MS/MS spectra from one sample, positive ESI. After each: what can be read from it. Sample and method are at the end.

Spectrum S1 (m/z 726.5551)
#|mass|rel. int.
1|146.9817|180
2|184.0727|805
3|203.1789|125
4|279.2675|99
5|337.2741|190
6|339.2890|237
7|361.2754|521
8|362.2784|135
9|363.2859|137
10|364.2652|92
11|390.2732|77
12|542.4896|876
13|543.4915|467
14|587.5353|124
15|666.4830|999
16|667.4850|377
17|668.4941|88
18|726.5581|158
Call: Unassigned. It comes off at 592 s.

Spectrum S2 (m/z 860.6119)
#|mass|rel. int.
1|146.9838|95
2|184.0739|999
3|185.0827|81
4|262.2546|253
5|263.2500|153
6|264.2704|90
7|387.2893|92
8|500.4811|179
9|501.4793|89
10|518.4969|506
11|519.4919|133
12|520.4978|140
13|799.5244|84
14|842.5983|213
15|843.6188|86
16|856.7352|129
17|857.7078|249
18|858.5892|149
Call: Neutral losses: H2O to 842.5983. It comes off at 592 s.

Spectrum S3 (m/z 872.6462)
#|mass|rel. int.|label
1|86.0944|91|
2|133.0884|43|
3|146.9787|124|
4|184.0737|999|
5|185.0657|81|
6|269.2314|48|
7|342.2710|54|
8|551.4954|61|
9|599.5059|69|
10|689.5760|44|
11|811.5617|97|
12|813.5735|91|C47H83NaO7P+ (loss of C3H9N)
13|814.5872|59|
14|815.5853|79|
15|816.5920|51|
16|853.5805|41|
17|870.6290|44|
18|872.6527|152|C50H92NNaO7P+ precursor
Call: Ion formula probably C50H92NNaO7P+. Likely class: Glycerophospholipids. Another ion of the same compound would help confirm this. It comes off at 597 s.

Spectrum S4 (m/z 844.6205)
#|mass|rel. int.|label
1|123.1175|49|
2|184.0735|999|
3|185.0801|48|C9H13O4+
4|233.1781|39|
5|367.2561|39|
6|643.6009|44|C43H79O3+
7|660.5397|41|
8|661.5661|40|
9|663.5583|46|
10|783.5242|88|
11|785.5462|95|C47H78O7P+ (loss of C3H9N)
12|787.5604|89|C47H80O7P+ (loss of C3H7N)
13|788.5614|50|
14|789.6013|82|
15|790.5949|65|
16|798.4781|40|
17|842.5876|71|
18|844.6255|126|C50H87NO7P+ precursor
Call: Likely formula C50H86NO7P ([M+H]+, ion C50H87NO7P+). It comes off at 598 s.

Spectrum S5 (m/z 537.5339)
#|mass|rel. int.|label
1|223.1758|43|
2|236.1048|40|
3|254.2525|48|
4|258.1137|46|
5|267.0830|36|
6|275.2414|39|
7|281.2928|119|
8|282.2788|999|C18H36NO+
9|283.2690|88|
10|299.3070|102|
11|300.3123|37|
12|310.3021|46|
13|337.1601|39|
14|351.1335|37|
15|453.3336|51|
16|497.3487|39|
17|534.3793|48|
18|535.4637|39|
Call: [M+H]+ of C34H68N2O2; a weak lead is N-[2-(hexadecanoylamino)ethyl]hexadecanamide, CCCCCCCCCCCCCCCC(=O)NCCNC(=O)CCCCCCCCCCCCCCC or something close to it. Likely class: Fatty Acyls. A better scan would help confirm this. It comes off at 598 s.
Candidates for C34H68N2O2 [M+H]+, with the chance of each: N-[2-(hexadecanoylamino)ethyl]hexadecanamide, CCCCCCCCCCCCCCCC(=O)NCCNC(=O)CCCCCCCCCCCCCCC 0.53; something else 0.47

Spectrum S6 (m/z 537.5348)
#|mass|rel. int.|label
1|99.0470|24|
2|155.0147|21|
3|160.1207|35|
4|178.0658|22|
5|243.1698|25|
6|256.2708|40|
7|271.2875|38|
8|281.2953|136|C18H37N2+
9|282.2782|999|C18H36NO+
10|283.2823|122|
11|299.3018|54|
12|300.3171|21|
13|417.3706|22|
14|534.4001|24|
Call: [M+H]+ of C34H68N2O2; a weak lead is N-[2-(hexadecanoylamino)ethyl]hexadecanamide, CCCCCCCCCCCCCCCC(=O)NCCNC(=O)CCCCCCCCCCCCCCC or something close to it. Likely class: Fatty Acyls. A better scan would help confirm this. It comes off at 600 s.
Candidates for C34H68N2O2 [M+H]+, with the chance of each: N-[2-(hexadecanoylamino)ethyl]hexadecanamide, CCCCCCCCCCCCCCCC(=O)NCCNC(=O)CCCCCCCCCCCCCCC 0.53; something else 0.47

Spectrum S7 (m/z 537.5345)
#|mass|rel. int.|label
1|281.2961|67|
2|282.2792|999|C18H36NO+
3|283.2860|142|
4|284.2824|39|
5|299.3037|113|C18H39N2O+
Call: [M+H]+ of C34H68N2O2; a weak lead is N-[2-(hexadecanoylamino)ethyl]hexadecanamide, CCCCCCCCCCCCCCCC(=O)NCCNC(=O)CCCCCCCCCCCCCCC or something close to it. Likely class: Fatty Acyls. It comes off at 604 s.
Candidates for C34H68N2O2 [M+H]+, with the chance of each: N-[2-(hexadecanoylamino)ethyl]hexadecanamide, CCCCCCCCCCCCCCCC(=O)NCCNC(=O)CCCCCCCCCCCCCCC 0.67; something else 0.33

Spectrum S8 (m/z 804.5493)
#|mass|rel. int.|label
1|146.9818|174|
2|184.0737|999|
3|185.0763|72|
4|313.2839|20|
5|361.2676|54|
6|389.3037|21|
7|599.4918|33|
8|603.5286|25|
9|621.4823|117|C34H70O7P+ (loss of C12H9NO)
10|622.4825|28|
11|623.4958|35|
12|625.5162|97|
13|745.4732|71|
14|746.4649|28|
15|749.5121|114|
16|801.6649|22|
17|802.6582|35|
18|804.5533|122|C46H79NO8P+ precursor
Call: Likely the lipid PC 38:7 (C46H78NO8P, [M+H]+). It comes off at 606 s.

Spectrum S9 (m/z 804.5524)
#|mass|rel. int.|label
1|146.9804|144|
2|184.0724|999|
3|185.0758|96|
4|361.2715|43|C23H37O3+
5|389.3054|28|
6|599.4940|54|
7|603.5308|49|C39H71O4+
8|621.4858|180|
9|622.4911|78|
10|625.5119|127|
11|628.6093|27|
12|745.4719|122|
13|746.4782|101|
14|747.4795|49|
15|749.5036|133|
16|800.6470|30|
17|802.6678|43|
18|804.5497|135|C46H79NO8P+ precursor
Call: Likely the lipid PC 38:7 (C46H78NO8P, [M+H]+). It comes off at 607 s.

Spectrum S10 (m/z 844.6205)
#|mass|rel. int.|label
1|145.1045|65|
2|146.9854|133|
3|184.0736|999|
4|383.2330|48|C21H36O4P+
5|532.3745|61|C28H55NO6P+
6|661.5459|50|
7|662.5460|68|
8|781.4987|54|
9|783.5229|79|
10|784.5359|54|
11|785.5351|135|
12|786.5439|81|C46H77NO7P+ (loss of C4H10)
13|786.6019|88|
14|787.5887|94|
15|787.6507|85|
16|789.5771|67|C47H82O7P+ (loss of C3H5N)
17|842.5909|121|
18|844.6151|184|C50H87NO7P+ precursor
Call: Tentatively the lipid PC O-42:8 (C50H86NO7P, [M+H]+). It comes off at 611 s.

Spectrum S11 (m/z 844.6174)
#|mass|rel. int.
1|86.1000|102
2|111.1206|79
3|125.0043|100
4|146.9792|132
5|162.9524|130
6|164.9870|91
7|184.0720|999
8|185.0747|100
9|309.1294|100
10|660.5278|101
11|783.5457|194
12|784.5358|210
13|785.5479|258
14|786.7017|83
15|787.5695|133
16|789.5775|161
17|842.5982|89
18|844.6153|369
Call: Ion formula probably C48H88NNaO7P+. Likely class: Glycerophospholipids. A better scan would help confirm this. It comes off at 613 s.

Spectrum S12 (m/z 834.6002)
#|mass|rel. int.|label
1|146.9818|47|
2|184.0730|999|
3|185.0754|43|
4|203.1811|52|
5|625.5275|51|C38H74O4P+
6|647.5034|46|
7|649.5154|64|
8|651.5297|61|C36H76O7P+ (loss of C12H9NO)
9|652.6046|38|
10|773.4984|52|
11|775.5242|49|C45H76O8P+ (loss of C3H9N)
12|776.5147|43|
13|776.5891|86|
14|789.5834|38|
15|830.5668|59|
16|831.5716|64|
17|832.5876|122|
18|834.5944|119|
Call: Likely formula C48H84NO8P ([M+H]+, ion C48H85NO8P+). Likely class: Glycerophospholipids. It comes off at 614 s.

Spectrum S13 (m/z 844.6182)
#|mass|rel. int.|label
1|86.0951|56|
2|109.0984|67|
3|164.9906|49|
4|184.0730|999|
5|185.0767|63|
6|661.5558|113|
7|662.5435|59|
8|782.5784|47|
9|783.5408|113|
10|785.5480|223|C47H78O7P+ (loss of C3H9N)
11|786.5521|123|C47H79O7P+•
12|787.4645|47|
13|787.5542|58|
14|789.5730|210|
15|790.5919|57|
16|842.6442|64|
17|842.7065|67|
18|844.6249|158|C50H87NO7P+ precursor
Call: Tentatively the lipid PC O-42:8 (C50H86NO7P, [M+H]+). It comes off at 614 s.

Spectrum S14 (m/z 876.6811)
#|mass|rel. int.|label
1|146.9830|34|
2|184.0732|999|
3|184.1072|33|
4|265.2687|31|
5|506.4917|34|
6|518.4971|73|
7|519.4900|34|
8|520.5052|31|
9|536.5036|109|C34H66NO3+
10|621.4844|34|
11|691.6133|29|
12|693.6217|36|
13|808.5788|78|
14|815.5820|82|
15|817.6033|71|
16|818.6121|34|
17|874.6553|53|
18|876.6760|225|C52H95NO7P+ precursor
Call: Likely the lipid PC O-44:6 (C52H94NO7P, [M+H]+). It comes off at 618 s.

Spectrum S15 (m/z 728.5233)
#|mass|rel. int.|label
1|146.9818|235|
2|184.0739|999|
3|337.2743|142|
4|339.2887|627|C21H39O3+
5|340.2921|164|
6|523.4686|160|C33H63O4+
7|542.4891|179|
8|543.4957|67|C33H67O5+ (loss of C7H8NO3P)
9|545.4466|144|
10|585.5226|161|C39H69O3+ (loss of CH6NO5P)
11|587.5280|112|
12|666.4813|202|C38H69NO6P+ (loss of C2H6O2)
13|667.4798|109|
14|669.4482|179|C37H66O8P+ (loss of C3H9N)
15|670.4490|74|
16|725.5548|127|
17|726.5579|105|
18|728.5205|286|C40H75NO8P+ precursor
Call: Composition C40H75NO8P+; not identified further. Likely class: Glycerophospholipids. It comes off at 621 s.

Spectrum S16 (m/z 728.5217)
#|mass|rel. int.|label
1|146.9805|273|
2|184.0726|999|
3|307.2996|69|C21H39O+
4|337.2728|66|C21H37O3+
5|339.2888|466|C21H39O3+
6|340.2943|98|
7|392.2873|85|
8|523.4704|200|C33H63O4+
9|542.4922|135|C36H64NO2+ (loss of C4H11O6P)
10|543.4921|151|
11|545.4520|219|
12|546.4534|87|
13|585.5171|79|
14|587.5405|86|C39H71O3+ (loss of CH4NO5P)
15|666.4758|155|
16|669.4464|216|C37H66O8P+ (loss of C3H9N)
17|670.4509|68|
18|728.5145|235|C40H75NO8P+ precursor
Call: Likely formula C40H74NO8P ([M+H]+, ion C40H75NO8P+). Likely class: Glycerophospholipids. A better scan would help confirm this. It comes off at 622 s.

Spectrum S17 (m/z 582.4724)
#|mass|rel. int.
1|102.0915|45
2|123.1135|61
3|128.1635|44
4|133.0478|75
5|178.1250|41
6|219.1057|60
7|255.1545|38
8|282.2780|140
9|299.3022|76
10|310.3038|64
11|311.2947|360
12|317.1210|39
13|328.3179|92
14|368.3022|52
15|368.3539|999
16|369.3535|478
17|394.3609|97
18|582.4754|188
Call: Ion formula probably C34H64NO6+. A better scan would help confirm this. It comes off at 622 s.

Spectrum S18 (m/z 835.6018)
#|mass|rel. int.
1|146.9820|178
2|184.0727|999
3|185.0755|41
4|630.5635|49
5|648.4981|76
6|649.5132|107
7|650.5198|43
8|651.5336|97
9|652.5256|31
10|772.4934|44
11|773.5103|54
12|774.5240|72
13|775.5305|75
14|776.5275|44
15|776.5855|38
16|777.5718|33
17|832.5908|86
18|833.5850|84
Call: Likely the lipid PC 40:6 (C48H84NO8P, [M+H]+). What was isolated is the M+1 isotope of that ion. It comes off at 623 s.

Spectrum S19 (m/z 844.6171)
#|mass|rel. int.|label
1|146.9816|178|
2|184.0722|999|
3|184.1025|95|
4|185.0748|90|
5|185.1122|109|
6|197.1320|74|C15H17+
7|457.2990|76|
8|521.3874|75|
9|643.6273|80|
10|665.6897|92|
11|781.5151|73|
12|783.5475|107|
13|785.5404|226|
14|786.5308|122|
15|788.5596|108|C46H79NO7P+ (loss of C4H8)
16|789.5776|143|C47H82O7P+ (loss of C3H5N)
17|842.6064|91|
18|844.6251|176|C50H87NO7P+ precursor
Call: Tentatively the lipid PC 42:6 (C50H88NO8P, [M+H-H2O]+). A better scan would help confirm this. It comes off at 629 s.

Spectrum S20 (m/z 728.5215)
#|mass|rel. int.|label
1|86.0955|72|C5H12N+
2|146.9813|320|C2H5NaO4P+
3|184.0737|999|
4|337.2756|50|
5|339.2870|195|
6|340.2918|34|
7|523.4761|185|
8|524.4725|76|
9|542.4877|59|C34H65NNaO2+ (loss of C4H11O6P)
10|545.4549|280|
11|546.4562|56|
12|666.4851|44|
13|667.4868|36|
14|668.4898|38|
15|669.4450|227|C35H67NaO8P+ (loss of C3H9N)
16|670.4472|75|
17|725.5464|36|
18|728.5217|276|C38H76NNaO8P+ precursor
Call: Ion formula probably C38H76NNaO8P+. Another ion of the same compound would help confirm this. It comes off at 630 s.

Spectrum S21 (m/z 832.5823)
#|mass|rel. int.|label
1|86.0958|45|C5H12N+
2|146.9811|156|
3|164.9905|38|
4|184.0742|999|
5|185.0812|72|C9H13O4+
6|647.4998|121|
7|648.5062|70|
8|649.5258|97|
9|651.5306|94|
10|771.4927|68|
11|772.4984|70|
12|773.5195|149|
13|774.5151|46|
14|774.5897|36|
15|775.5256|63|C45H76O8P+ (loss of C3H7N)
16|776.5879|43|
17|830.5697|119|
18|832.5811|156|C48H83NO8P+ precursor
Call: Likely formula C48H82NO8P ([M+H]+, ion C48H83NO8P+). Likely class: Glycerophospholipids. It comes off at 631 s.

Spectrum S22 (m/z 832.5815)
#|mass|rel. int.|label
1|146.9803|158|
2|184.0731|999|
3|185.0771|60|
4|629.5477|26|
5|647.4930|90|
6|648.5044|87|C37H72NNaO4P+ (loss of C9H12O4)
7|649.5120|166|
8|650.5121|63|
9|651.5270|99|
10|771.4954|92|
11|772.4875|48|
12|772.5258|37|
13|773.5145|109|
14|774.5055|35|
15|774.5747|35|
16|775.5128|37|
17|830.5637|105|
18|832.5803|252|C46H84NNaO8P+ precursor
Call: Ion formula probably C46H84NNaO8P+. Likely class: Glycerophospholipids. It comes off at 633 s.

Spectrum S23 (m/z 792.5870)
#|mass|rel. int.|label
1|86.0966|42|C5H12N+
2|146.9827|79|C4H4O4P+
3|184.0730|999|
4|185.0755|68|
5|587.5374|53|C39H71O3+
6|605.5529|55|
7|609.5137|60|
8|611.5327|26|
9|728.5189|33|
10|731.4932|33|
11|733.5107|260|
12|734.5152|70|
13|735.5187|66|
14|737.5472|32|
15|789.6159|49|
16|790.5714|47|
17|790.6258|28|
18|792.5858|255|C46H83NO7P+ precursor
Call: Likely formula C46H82NO7P ([M+H]+, ion C46H83NO7P+). Likely class: Glycerophospholipids. A better scan would help confirm this. It comes off at 633 s.

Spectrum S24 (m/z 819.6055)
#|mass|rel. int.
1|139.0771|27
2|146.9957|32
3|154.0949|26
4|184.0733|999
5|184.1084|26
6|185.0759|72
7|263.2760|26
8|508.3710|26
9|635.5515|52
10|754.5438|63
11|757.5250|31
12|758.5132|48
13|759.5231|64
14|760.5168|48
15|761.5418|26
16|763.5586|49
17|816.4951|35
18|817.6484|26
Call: Ion formula probably C48H85NO7P+. What was isolated is the M+1 isotope of that ion. It comes off at 642 s.

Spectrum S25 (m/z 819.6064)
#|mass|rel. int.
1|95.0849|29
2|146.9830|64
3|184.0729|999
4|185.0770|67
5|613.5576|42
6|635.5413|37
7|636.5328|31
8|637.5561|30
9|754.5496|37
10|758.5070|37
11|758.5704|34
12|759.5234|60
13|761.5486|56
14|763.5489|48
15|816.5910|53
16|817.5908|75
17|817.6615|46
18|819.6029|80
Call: Tentatively the lipid PC O-40:7 (C48H84NO7P, [M+H]+). What was isolated is the M+1 isotope of that ion. It comes off at 643 s.

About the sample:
Organism or sample type: Homo sapiens
Acquired on: maXis
Extract: ethyl acetate and methanol
Clinical group: cystic fibrosis
Method: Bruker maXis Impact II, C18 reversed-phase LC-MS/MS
Material: sputum
Title: Longitudinal CF Sputum Samples
MassIVE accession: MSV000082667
